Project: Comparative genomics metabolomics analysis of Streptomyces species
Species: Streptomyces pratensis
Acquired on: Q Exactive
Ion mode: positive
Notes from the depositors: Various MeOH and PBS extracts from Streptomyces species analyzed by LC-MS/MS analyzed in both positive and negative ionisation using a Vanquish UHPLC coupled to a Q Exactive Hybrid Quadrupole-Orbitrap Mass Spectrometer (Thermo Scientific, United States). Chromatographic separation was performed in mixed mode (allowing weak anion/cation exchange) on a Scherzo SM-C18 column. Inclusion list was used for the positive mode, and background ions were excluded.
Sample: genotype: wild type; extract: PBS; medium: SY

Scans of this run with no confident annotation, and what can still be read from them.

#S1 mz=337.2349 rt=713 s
>15%: 71.0862 [C5H11+], 81.0706 [C6H9+], 83.0861 [C6H11+], 93.0704 [C7H9+], 95.0498 [C6H7O+], 95.0861 [C7H11+], 97.1016 [C7H13+], 99.0810 [C6H11O+], 105.0704 [C8H9+], 107.0858 [C8H11+], 109.1016 [C8H13+], 121.1018 [C9H13+], 151.1120 [C10H15O+], 211.0941 [C9H16NaO4+], 222.1852, 293.2114, 295.1150
<15%: 79.0548 [C6H7+], 91.0549 [C7H7+], 119.0857 [C9H11+], 133.1017 [C10H13+], 293.1654
Assignment: Best ion formula, uncertain: C18H34NaO4+. The call may need more than this one scan.

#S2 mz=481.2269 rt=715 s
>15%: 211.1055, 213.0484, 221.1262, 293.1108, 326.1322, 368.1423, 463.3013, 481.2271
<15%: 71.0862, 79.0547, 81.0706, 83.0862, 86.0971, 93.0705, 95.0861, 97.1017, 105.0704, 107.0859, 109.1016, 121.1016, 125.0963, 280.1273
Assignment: Small ions: 125.0963 C8H13O+, 121.1016 C9H13+, 109.1016 C8H13+, 107.0859 C8H11+, 105.0704 C8H9+, 97.1017 C7H13+, 95.0861 C7H11+, 93.0705 C7H9+, 86.0971 C5H12N+, 83.0862 C6H11+, 81.0706 C6H9+, 79.0547 C6H7+, 71.0862 C5H11+. Commonly read as 86.0971 (leucine or isoleucine immonium), though other structures fit.

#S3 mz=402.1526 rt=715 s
>15%: 86.0970 [C5H12N+], 130.0502 [C5H8NO3+], 201.1235, 222.0734 [C9H13NNaO4+], 247.1287, 402.1521 [precursor]
<15%: 70.0294 [C3H4NO+], 70.0659 [C4H8N+], 72.0814 [C4H10N+], 81.0708 [C6H9+], 84.0451 [C4H6NO+], 95.0863 [C7H11+], 105.0706 [C8H9+], 122.0274, 128.1076 [C7H14NO+], 132.1021 [C6H14NO2+], 153.0368, 224.0896 [C9H15NNaO4+], 340.1522 [C18H23NNaO4+ (loss of CH2O3)], 356.1494, 384.1021, 384.2357
Assignment: Best ion formula, uncertain: C19H25NNaO7+. This ion alone may not settle the call.

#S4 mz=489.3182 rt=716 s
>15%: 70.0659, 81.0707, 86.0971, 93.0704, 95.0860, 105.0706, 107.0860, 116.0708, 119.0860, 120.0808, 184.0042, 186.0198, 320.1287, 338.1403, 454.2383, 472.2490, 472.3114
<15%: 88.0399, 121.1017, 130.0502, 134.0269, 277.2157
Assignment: Small ions: 130.0502 C5H8NO3+, 121.1017 C9H13+, 120.0808 C8H10N+, 119.0860 C9H11+, 116.0708 C5H10NO2+, 107.0860 C8H11+, 105.0706 C8H9+, 95.0860 C7H11+, 93.0704 C7H9+, 88.0399 C3H6NO2+, 86.0971 C5H12N+. Commonly read as 120.0808 (phenylalanine immonium), 86.0971 (leucine or isoleucine immonium), though other structures fit.

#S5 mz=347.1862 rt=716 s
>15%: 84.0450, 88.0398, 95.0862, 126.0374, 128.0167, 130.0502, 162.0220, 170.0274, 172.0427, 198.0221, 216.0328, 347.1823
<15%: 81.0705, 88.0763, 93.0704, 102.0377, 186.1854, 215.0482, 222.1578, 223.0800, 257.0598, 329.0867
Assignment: Small ions: 130.0502 C5H8NO3+, 95.0862 C7H11+, 93.0704 C7H9+, 88.0763 C4H10NO+, 88.0398 C3H6NO2+, 84.0450 C4H6NO+, 81.0705 C6H9+. Commonly read as 84.0450 (glutamate or glutamine fragment), though other structures fit.

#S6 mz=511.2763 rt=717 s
>15%: 70.0658 [C4H8N+], 71.0691, 116.0711 [C5H10NO2+], 283.1291 [C13H19N2O5+], 284.1313, 285.1343 [C14H21O6+]
<15%: 81.0706 [C6H9+], 83.0862 [C6H11+], 84.0447 [C4H6NO+], 86.0969 [C5H12N+], 91.0549 [C7H7+], 93.0704 [C7H9+], 95.0860 [C7H11+], 105.0704 [C8H9+], 107.0861 [C8H11+], 109.1014 [C8H13+], 117.0743, 118.0755, 123.0425, 332.1932, 367.1670 [C21H23N2O4+], 388.1391
Assignment: C24H39N4O8+; most likely C24H38N4O8 as [M+H]+. No structure assigned. This scan alone may not settle the call.

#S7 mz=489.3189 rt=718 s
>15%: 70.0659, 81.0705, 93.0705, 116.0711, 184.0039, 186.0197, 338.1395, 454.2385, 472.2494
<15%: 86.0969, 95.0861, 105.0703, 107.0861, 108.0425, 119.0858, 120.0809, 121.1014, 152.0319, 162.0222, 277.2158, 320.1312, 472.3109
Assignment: Small ions: 121.1014 C9H13+, 120.0809 C8H10N+, 119.0858 C9H11+, 116.0711 C5H10NO2+, 107.0861 C8H11+, 105.0703 C8H9+, 95.0861 C7H11+, 93.0705 C7H9+, 86.0969 C5H12N+, 81.0705 C6H9+.

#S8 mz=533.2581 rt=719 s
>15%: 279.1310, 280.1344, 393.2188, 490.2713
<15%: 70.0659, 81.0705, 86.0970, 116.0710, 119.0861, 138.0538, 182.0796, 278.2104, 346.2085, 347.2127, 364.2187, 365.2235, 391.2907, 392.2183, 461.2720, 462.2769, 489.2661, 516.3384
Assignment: Best ion formula, uncertain: C24H38N4NaO8+. This ion alone may not settle the call. Some main peaks are unassigned, so the spectrum may be mixed.

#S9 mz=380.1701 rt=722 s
>15%: 71.0863 [C5H11+], 79.0548 [C6H7+], 81.0705 [C6H9+], 93.0704 [C7H9+], 95.0498 [C6H7O+], 95.0860 [C7H11+], 105.0702 [C8H9+], 107.0860 [C8H11+], 138.0187, 160.0755 [C10H10NO+], 170.0450 [C7H8NO4+], 171.0482, 191.0898, 219.1209, 223.0958, 247.1154, 306.1415, 335.1680, 345.1513, 349.1562, 363.1656, 363.2510
Assignment: Best ion formula, uncertain: C19H26NO7+.

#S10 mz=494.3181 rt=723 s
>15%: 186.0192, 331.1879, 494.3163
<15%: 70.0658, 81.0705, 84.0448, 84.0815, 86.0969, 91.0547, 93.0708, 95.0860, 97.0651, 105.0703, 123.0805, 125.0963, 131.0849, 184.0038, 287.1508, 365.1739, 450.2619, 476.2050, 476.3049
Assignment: Small ions: 125.0963 C8H13O+, 123.0805 C8H11O+, 105.0703 C8H9+, 97.0651 C6H9O+, 91.0547 C7H7+, 81.0705 C6H9+.

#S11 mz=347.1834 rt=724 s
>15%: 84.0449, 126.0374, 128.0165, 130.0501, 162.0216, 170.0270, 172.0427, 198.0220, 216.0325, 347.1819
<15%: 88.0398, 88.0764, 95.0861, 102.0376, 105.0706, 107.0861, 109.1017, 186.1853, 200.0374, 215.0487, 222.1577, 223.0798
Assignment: Small ions: 130.0501 C5H8NO3+, 109.1017 C8H13+, 107.0861 C8H11+, 105.0706 C8H9+, 95.0861 C7H11+, 88.0764 C4H10NO+, 88.0398 C3H6NO2+, 84.0449 C4H6NO+. Commonly read as 84.0449 (glutamate or glutamine fragment), though other structures fit.

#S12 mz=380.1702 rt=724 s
>15%: 71.0863 [C5H11+], 81.0705 [C6H9+], 93.0704 [C7H9+], 95.0498 [C6H7O+], 95.0861 [C7H11+], 107.0859 [C8H11+], 109.0652 [C7H9O+], 137.0597 [C8H9O2+], 138.0186, 160.0752 [C10H10NO+], 170.0450 [C7H8NO4+], 171.0488, 190.0859 [C11H12NO2+], 219.1209, 222.1851, 223.0959, 247.1154, 306.1414, 335.1684, 349.1550, 363.1675 [C19H25NO6+•], 363.2513
Assignment: Best ion formula, uncertain: C19H26NO7+.

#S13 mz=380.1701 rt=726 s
>15%: 81.0341 [C5H5O+], 81.0705 [C6H9+], 93.0705 [C7H9+], 95.0860 [C7H11+], 123.0807 [C8H11O+], 138.0186 [C6H4NO3+], 154.0497 [C7H8NO3+], 156.0289 [C6H6NO4+], 170.0453 [C7H8NO4+], 232.0968 [C13H14NO3+], 250.1073 [C13H16NO4+], 364.1707
<15%: 70.0658 [C4H8N+], 97.0652 [C6H9O+], 105.0703 [C8H9+], 109.1015 [C8H13+], 112.0396 [C5H6NO2+], 138.0914 [C8H12NO+], 222.0762 [C11H12NO4+], 242.1020 [C11H16NO5+], 248.1278 [C14H18NO3+], 346.1624
Assignment: C19H26NO7+; most likely C19H25NO7 as [M+H]+. No structure assigned.

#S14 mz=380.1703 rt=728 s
>15%: 70.0659 [C4H8N+], 81.0341 [C5H5O+], 81.0704 [C6H9+], 93.0703 [C7H9+], 95.0860 [C7H11+], 123.0807 [C8H11O+], 138.0188 [C6H4NO3+], 154.0499 [C7H8NO3+], 156.0293 [C6H6NO4+], 170.0446 [C7H8NO4+], 232.0975 [C13H14NO3+], 248.1294 [C14H18NO3+], 250.1076 [C13H16NO4+], 364.1717
<15%: 79.0552 [C6H7+], 95.0500 [C6H7O+], 112.0400 [C5H6NO2+], 126.0555 [C6H8NO2+], 138.0918 [C8H12NO+], 172.0247 [C6H6NO5+], 224.0927 [C11H14NO4+], 242.1035 [C11H16NO5+]
Assignment: C19H26NO7+; most likely C19H25NO7 as [M+H]+. No structure assigned.

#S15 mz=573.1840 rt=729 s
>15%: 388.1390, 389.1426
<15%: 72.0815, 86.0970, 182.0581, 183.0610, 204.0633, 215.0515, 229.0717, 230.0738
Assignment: Tentative formulas, best first: C29H30N2NaO9+, score 0.09.

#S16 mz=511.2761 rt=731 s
>15%: 70.0659 [C4H8N+], 71.0692, 116.0708 [C5H10NO2+], 284.1312, 285.1339 [C14H21O6+]
<15%: 72.0816, 81.0705, 86.0970 [C5H12N+], 93.0705 [C7H9+], 95.0860, 105.0705, 109.1018, 117.0742, 118.0755, 123.0420, 182.0811, 251.1642, 283.1296 [C13H19N2O5+], 350.2022, 388.1385, 398.2214, 416.2578
Assignment: C24H39N4O8+; most likely C24H38N4O8 as [M+H]+. No structure assigned. This scan alone may not settle the call.

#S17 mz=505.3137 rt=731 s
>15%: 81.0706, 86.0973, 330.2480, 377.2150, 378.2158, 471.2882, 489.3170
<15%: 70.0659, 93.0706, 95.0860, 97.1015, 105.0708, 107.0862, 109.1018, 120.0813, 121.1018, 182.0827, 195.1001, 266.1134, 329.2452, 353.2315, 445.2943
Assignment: Precursor loses C2H4O2 to 445.2943. Small ions: 121.1018 C9H13+, 120.0813 C8H10N+, 109.1018 C8H13+, 107.0862 C8H11+, 97.1015 C7H13+, 95.0860 C7H11+, 93.0706 C7H9+, 81.0706 C6H9+.

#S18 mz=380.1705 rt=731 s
>15%: 71.0862 [C5H11+], 81.0705 [C6H9+], 93.0703 [C7H9+], 95.0495 [C6H7O+], 95.0861 [C7H11+], 107.0859 [C8H11+], 125.0961 [C8H13O+], 137.0600 [C8H9O2+], 138.0186, 160.0754 [C10H10NO+], 170.0449 [C7H8NO4+], 171.0482, 182.0811 [C9H12NO3+], 190.0860 [C11H12NO2+], 204.0117, 219.1208, 247.1156, 249.0950, 306.1412, 335.1682, 349.1551, 363.1659
Assignment: Best ion formula, uncertain: C19H26NO7+.

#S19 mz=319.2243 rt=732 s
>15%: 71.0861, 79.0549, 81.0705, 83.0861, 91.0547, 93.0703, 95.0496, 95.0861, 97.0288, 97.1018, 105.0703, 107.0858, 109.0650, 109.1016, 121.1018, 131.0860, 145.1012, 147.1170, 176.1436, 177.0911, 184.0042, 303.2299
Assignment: Small ions: 121.1018 C9H13+, 109.1016 C8H13+, 109.0650 C7H9O+, 107.0858 C8H11+, 105.0703 C8H9+, 97.1018 C7H13+, 97.0288 C5H5O2+, 95.0861 C7H11+, 95.0496 C6H7O+, 93.0703 C7H9+, 91.0547 C7H7+, 83.0861 C6H11+, 81.0705 C6H9+, 79.0549 C6H7+, 71.0861 C5H11+. Commonly read as 91.0547 (benzyl or tropylium), though other structures fit.

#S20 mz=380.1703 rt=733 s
>15%: 70.0657 [C4H8N+], 81.0341 [C5H5O+], 81.0705 [C6H9+], 93.0704 [C7H9+], 95.0860 [C7H11+], 97.0653 [C6H9O+], 123.0807 [C8H11O+], 138.0187 [C6H4NO3+], 138.0913 [C8H12NO+], 154.0502 [C7H8NO3+], 156.0291 [C6H6NO4+], 170.0451 [C7H8NO4+], 172.0240 [C6H6NO5+], 232.0965 [C13H14NO3+], 248.1286 [C14H18NO3+], 250.1088 [C13H16NO4+], 364.1727
<15%: 79.0548 [C6H7+], 95.0496 [C6H7O+], 126.0551 [C6H8NO2+], 160.0758 [C10H10NO+], 341.2065
Assignment: C19H26NO7+; most likely C19H25NO7 as [M+H]+. No structure assigned.

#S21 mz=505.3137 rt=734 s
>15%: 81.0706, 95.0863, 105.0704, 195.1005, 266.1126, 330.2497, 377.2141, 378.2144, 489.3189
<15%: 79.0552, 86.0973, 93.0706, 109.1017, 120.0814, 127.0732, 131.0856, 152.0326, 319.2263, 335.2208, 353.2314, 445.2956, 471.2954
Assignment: Small ions: 131.0856 C10H11+, 120.0814 C8H10N+, 109.1017 C8H13+, 105.0704 C8H9+, 95.0863 C7H11+, 93.0706 C7H9+, 81.0706 C6H9+.

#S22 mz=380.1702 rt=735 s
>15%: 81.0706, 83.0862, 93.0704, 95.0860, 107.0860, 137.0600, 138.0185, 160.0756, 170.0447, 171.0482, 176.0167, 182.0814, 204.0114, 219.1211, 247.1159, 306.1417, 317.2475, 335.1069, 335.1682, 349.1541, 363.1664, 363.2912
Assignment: Best ion formula, uncertain: C19H26NO7+.
